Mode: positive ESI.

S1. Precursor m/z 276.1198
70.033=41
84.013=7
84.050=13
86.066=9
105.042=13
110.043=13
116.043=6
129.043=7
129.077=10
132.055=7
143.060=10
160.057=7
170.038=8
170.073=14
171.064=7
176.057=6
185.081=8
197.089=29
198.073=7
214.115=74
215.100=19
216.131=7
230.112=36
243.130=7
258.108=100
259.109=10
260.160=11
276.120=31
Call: Losses from the precursor: H2O to 258.108. By mass alone: 143.060 C9H7N2+, 132.055 C7H6N3+. No confident formula. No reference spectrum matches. RT 133 s.

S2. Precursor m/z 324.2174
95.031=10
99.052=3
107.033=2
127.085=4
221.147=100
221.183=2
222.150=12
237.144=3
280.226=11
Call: Best ion formula, uncertain: C18H30NO4+. A better scan would help confirm this. Some main peaks are unassigned, so the spectrum may be mixed. RT 134 s.

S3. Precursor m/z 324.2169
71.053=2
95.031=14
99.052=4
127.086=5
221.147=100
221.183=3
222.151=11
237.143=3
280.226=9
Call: Best ion formula, uncertain: C18H30NO4+. A better scan would help confirm this. Some main peaks are unassigned, so the spectrum may be mixed. RT 135 s.

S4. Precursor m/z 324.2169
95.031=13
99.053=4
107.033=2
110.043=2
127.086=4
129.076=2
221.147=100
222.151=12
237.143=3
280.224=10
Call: Best ion formula, uncertain: C18H30NO4+. A better scan would help confirm this. Some main peaks are unassigned, so the spectrum may be mixed. RT 137 s.

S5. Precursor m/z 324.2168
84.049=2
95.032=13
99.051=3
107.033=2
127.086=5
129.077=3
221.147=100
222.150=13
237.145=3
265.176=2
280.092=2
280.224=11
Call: Best ion formula, uncertain: C18H30NO4+. A better scan would help confirm this. Some main peaks are unassigned, so the spectrum may be mixed. RT 139 s.

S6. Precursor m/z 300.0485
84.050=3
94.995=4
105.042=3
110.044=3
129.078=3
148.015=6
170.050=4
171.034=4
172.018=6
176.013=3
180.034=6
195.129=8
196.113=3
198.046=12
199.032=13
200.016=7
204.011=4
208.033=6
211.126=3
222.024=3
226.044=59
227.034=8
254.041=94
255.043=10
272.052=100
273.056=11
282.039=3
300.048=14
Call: Losses from the precursor: CO to 272.052. Tentative formulas, best first: C11H14N3O3S2+, score 0.21. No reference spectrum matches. RT 142 s.

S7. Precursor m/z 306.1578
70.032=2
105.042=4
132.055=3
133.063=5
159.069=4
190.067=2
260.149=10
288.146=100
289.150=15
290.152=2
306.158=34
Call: Losses from the precursor: H2O to 288.146. Tentative formulas, best first: C12H25N3O4P+, score 0.29; C17H21N3NaO+, score 0.14. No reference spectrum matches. RT 145 s.

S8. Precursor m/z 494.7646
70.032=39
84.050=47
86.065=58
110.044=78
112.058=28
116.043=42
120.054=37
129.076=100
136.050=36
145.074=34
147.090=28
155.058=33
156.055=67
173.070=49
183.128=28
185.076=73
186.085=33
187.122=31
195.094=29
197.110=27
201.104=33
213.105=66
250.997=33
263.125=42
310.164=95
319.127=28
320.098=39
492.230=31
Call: By mass alone: 156.055 C9H6N3+. No confident formula. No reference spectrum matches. RT 146 s.

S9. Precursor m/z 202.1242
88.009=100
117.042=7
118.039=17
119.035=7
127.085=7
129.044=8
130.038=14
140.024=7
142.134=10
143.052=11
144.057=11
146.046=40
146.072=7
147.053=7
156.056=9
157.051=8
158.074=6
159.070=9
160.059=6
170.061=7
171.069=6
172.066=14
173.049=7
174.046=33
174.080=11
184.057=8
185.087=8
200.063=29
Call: No confident formula. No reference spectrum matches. RT 147 s.

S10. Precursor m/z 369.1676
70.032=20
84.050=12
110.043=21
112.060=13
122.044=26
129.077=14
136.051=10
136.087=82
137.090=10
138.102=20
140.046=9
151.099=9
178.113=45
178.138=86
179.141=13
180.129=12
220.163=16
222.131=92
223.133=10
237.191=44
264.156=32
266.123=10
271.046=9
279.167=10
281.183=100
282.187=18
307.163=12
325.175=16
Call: By mass alone: 138.102 C7H12N3+. No confident formula. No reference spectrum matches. RT 151 s.

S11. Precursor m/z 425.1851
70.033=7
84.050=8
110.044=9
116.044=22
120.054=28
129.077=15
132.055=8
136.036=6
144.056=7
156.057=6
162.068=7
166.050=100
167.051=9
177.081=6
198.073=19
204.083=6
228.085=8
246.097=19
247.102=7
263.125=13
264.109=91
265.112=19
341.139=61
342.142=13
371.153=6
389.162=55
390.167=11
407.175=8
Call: Losses from the precursor: 2 H2O to 389.162. By mass alone: 132.055 C7H6N3+. No confident formula. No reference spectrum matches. RT 151 s.

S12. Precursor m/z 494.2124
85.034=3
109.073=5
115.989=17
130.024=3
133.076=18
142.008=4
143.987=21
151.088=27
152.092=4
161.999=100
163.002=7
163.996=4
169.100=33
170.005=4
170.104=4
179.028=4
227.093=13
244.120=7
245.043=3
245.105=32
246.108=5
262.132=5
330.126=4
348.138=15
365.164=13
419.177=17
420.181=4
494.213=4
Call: By mass alone: 169.100 C13H13+, 133.076 C8H9N2+. No confident formula. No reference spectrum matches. RT 162 s.

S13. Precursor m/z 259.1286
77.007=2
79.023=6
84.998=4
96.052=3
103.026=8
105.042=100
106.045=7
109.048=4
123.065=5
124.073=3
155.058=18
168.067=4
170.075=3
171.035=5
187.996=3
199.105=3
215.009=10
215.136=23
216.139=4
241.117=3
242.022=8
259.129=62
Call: Tentative formulas, best first: C11H19N2O5+, score 0.42. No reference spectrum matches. RT 164 s.

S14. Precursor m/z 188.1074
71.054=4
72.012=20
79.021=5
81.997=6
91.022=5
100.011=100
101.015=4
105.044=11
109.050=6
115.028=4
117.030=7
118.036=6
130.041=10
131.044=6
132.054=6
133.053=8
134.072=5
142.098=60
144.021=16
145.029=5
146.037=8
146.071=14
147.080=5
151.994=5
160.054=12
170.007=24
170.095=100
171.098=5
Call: Best ion formula, uncertain: C12H14NO+. Some main peaks are unassigned, so the spectrum may be mixed. RT 172 s.

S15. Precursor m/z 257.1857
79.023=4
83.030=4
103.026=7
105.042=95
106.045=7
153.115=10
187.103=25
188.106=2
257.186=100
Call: Tentative formulas, best first: C13H25N2O3+, score 0.25. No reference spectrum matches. RT 218 s.

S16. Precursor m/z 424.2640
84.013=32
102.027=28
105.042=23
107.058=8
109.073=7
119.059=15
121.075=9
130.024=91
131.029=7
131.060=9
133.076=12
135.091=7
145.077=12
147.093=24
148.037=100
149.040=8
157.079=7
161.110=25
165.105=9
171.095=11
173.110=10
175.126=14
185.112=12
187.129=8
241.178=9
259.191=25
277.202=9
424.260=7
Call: By mass alone: 133.076 C8H9N2+, 131.060 C8H7N2+, 121.075 C7H9N2+. No confident formula. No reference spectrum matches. RT 220 s.

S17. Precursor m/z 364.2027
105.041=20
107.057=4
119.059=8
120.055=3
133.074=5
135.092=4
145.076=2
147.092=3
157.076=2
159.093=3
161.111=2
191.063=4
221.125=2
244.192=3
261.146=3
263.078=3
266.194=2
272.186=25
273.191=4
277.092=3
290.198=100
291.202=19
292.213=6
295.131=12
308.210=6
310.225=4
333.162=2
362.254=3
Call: C22H26N3O2+; most likely C22H25N3O2 as [M+H]+. No structure assigned. RT 224 s.

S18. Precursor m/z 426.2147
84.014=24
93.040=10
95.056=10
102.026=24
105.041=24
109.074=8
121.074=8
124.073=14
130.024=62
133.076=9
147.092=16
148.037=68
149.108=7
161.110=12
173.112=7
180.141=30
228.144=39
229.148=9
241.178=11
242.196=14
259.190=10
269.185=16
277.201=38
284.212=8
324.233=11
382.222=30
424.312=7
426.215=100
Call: By mass alone: 133.076 C8H9N2+. No confident formula. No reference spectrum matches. RT 230 s.

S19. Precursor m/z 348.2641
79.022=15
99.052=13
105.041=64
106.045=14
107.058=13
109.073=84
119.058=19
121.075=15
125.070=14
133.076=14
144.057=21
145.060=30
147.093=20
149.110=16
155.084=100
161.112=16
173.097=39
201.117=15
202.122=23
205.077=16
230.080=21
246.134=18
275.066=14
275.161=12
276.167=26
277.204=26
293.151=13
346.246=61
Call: By mass alone: 145.060 C5H9N2O3+, 133.076 C8H9N2+. No confident formula. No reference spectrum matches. RT 231 s.

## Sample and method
Species: Xerocomus spadiceus
Acquired on: impact HD
Extract: methanol
Material: mushroom fruiting body tissue
Setting: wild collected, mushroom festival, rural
Data set: Mount Pisgah Mushrooms 2019 Samples
